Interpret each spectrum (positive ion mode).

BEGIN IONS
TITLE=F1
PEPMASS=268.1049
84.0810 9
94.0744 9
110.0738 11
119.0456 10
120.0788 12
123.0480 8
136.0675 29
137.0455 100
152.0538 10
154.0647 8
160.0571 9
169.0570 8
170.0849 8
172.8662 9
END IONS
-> Likely formula C10H13N5O4 ([M+H]+, ion C10H14N5O4+). A better scan would help confirm this. RT = 24 s.
Peaks: 84.0810 = C5H10N+ (loss of C5H4N4O4) | 119.0456 = C3H7N2O3+ (loss of C7H7N3O) | 137.0455 = C5H5N4O+ (loss of C5H9NO3)

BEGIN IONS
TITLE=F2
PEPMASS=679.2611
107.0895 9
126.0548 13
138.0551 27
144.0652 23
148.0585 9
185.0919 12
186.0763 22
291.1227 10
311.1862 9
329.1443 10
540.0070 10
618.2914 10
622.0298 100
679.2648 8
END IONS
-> Small ions: 144.0652 C6H10NO3+, 138.0551 C7H8NO2+, 126.0548 C6H8NO2+. No formula scored well. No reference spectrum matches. RT = 158 s

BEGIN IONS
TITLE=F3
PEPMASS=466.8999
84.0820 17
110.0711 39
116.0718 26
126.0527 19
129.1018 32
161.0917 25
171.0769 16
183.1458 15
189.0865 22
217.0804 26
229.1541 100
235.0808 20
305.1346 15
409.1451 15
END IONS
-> Small ions: 171.0769 C7H11N2O3+, 161.0917 C6H13N2O3+, 129.1018 C6H13N2O+, 110.0711 C5H8N3+. Often a marker: 110.0711 (histidine immonium); isomers are possible. No formula scored well. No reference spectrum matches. RT = 165 s

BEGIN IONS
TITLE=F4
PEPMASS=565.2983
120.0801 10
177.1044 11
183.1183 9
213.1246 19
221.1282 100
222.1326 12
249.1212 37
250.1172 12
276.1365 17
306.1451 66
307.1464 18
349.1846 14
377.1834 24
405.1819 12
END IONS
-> Likely formula C26H40N6O8 ([M+H]+, ion C26H41N6O8+). Likely class: Polypeptides. A better scan would help confirm this. RT = 184 s.
Peaks: 120.0801 = C8H10N+ | 221.1282 = C12H17N2O2+ | 250.1172 = C10H14N6O2+• | 276.1365 = C17H16N4+• | 306.1451 = C15H20N3O4+ | 349.1846 = C16H29O8+ | 377.1834 = C20H27NO6+• | 405.1819 = C24H25N2O4+ (loss of C2H16N4O4)

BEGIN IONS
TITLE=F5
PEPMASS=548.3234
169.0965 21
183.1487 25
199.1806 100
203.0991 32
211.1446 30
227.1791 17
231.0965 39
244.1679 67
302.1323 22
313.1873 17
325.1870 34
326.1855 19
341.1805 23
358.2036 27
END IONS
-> Tentative composition C27H50NO8S+. This spectrum alone may not be enough to confirm it. RT = 187 s

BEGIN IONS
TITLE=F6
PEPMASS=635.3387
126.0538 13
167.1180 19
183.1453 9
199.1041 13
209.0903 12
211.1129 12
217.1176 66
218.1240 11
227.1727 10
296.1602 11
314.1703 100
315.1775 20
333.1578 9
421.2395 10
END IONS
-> Tentative composition C30H47N6O9+. A better scan would help confirm this. RT = 188 s.
Peaks: 126.0538 = C4H6N4O+• | 167.1180 = C9H15N2O+ | 199.1041 = C4H15N4O5+ | 209.0903 = C8H11N5O2+• | 217.1176 = C9H17N2O4+ | 218.1240 = C7H16N5O3+ | 296.1602 = C14H22N3O4+ | 314.1703 = C14H24N3O5+ | 315.1775 = C12H23N6O4+ | 421.2395 = C16H33N6O7+

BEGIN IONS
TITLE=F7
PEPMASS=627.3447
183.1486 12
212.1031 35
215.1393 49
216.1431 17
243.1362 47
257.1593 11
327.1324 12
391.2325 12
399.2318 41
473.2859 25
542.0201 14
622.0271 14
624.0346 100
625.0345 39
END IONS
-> No formula scored well. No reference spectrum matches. RT = 193 s

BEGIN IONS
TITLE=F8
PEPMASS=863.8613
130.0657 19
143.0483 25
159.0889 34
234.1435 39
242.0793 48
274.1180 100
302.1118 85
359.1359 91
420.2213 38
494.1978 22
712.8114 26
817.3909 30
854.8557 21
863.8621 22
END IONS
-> No formula scored well. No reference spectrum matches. RT = 196 s

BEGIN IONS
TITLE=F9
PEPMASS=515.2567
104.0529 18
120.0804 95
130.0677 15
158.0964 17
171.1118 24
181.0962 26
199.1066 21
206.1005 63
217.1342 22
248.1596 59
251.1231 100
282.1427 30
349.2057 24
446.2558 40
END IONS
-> Small ions: 158.0964 C11H12N+, 120.0804 C8H10N+. Often a marker: 120.0804 (phenylalanine immonium); isomers are possible. No formula scored well. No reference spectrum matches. RT = 197 s

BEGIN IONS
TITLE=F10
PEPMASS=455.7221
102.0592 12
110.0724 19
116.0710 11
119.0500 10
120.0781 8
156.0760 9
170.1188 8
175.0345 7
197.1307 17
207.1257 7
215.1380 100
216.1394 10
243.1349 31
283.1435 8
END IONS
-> Small ions: 116.0710 C5H10NO2+. No formula scored well. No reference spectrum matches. RT = 206 s

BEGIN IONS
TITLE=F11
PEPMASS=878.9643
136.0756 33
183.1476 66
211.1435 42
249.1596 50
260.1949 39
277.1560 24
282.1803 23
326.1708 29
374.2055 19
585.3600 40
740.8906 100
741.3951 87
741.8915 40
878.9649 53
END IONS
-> Small ions: 136.0756 C8H10NO+. Often a marker: 136.0756 (tyrosine immonium); isomers are possible. No formula scored well. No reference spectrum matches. RT = 207 s

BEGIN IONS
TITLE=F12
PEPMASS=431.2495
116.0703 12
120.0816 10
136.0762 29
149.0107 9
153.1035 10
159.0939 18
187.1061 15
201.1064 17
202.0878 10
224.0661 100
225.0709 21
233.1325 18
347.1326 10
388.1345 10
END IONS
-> Small ions: 136.0762 C8H10NO+, 116.0703 C5H10NO2+. Often a marker: 136.0762 (tyrosine immonium); isomers are possible. No formula scored well. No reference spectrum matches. RT = 208 s

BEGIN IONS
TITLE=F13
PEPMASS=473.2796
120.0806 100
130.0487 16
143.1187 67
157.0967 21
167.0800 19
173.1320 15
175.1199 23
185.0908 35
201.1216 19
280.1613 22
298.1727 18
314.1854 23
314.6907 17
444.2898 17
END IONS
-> Tentative composition C22H41N4O5S+. This spectrum alone may not be enough to confirm it. RT = 209 s.
Peaks: 120.0806 = C8H10N+ | 143.1187 = C7H15N2O+ | 157.0967 = C7H13N2O2+ | 173.1320 = C13H17+ | 280.1613 = C15H24N2OS+•

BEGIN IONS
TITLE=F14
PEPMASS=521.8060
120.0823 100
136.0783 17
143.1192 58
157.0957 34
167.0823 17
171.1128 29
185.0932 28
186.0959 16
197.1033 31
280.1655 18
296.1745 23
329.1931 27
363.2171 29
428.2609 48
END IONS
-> Small ions: 171.1128 C8H15N2O2+. No formula scored well. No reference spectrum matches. RT = 213 s

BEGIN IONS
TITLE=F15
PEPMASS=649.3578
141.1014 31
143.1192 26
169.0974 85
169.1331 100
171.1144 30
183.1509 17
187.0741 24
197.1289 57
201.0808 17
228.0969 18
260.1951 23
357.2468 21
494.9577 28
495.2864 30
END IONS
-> Small ions: 169.1331 C9H17N2O+, 169.0974 C8H13N2O2+. No formula scored well. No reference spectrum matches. RT = 218 s

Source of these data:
Species: Mus musculus
Instrument: impact
This injection: health: healthy; material: caecum tissue; extract: methanol-water (1:1); method: C18 RP-UHPLC, Bruker Maxis Impact, positive ESI
Data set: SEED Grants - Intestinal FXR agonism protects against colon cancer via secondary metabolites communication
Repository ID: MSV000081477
